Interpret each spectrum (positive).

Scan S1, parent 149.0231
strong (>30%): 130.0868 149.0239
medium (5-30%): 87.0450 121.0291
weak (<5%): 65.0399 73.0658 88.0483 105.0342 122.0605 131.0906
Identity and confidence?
No annotation. RT = 3.1 min

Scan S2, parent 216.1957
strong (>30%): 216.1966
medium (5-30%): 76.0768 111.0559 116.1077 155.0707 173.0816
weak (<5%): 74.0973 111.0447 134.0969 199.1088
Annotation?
By mass alone: 116.1077 C6H14NO+. RT = 3.1 min

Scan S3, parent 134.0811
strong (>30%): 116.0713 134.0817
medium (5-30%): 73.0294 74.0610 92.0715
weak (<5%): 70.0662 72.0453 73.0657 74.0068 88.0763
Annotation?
By mass alone: 116.0713 C5H10NO2+, 92.0715 C3H10NO2+, 88.0763 C4H10NO+. RT = 3.1 min

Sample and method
Species: Avena barbata
Mass spectrometer: Q Exactive
Preparation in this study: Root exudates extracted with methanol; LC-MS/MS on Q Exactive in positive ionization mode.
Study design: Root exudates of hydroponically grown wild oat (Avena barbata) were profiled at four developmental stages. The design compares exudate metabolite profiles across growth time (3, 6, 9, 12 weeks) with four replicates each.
Setting: hydroponic culture
Material: root exudate
Extract: methanol
Time: 12 weeks
Method: positive mode, MS/MS, Q Exactive
Study: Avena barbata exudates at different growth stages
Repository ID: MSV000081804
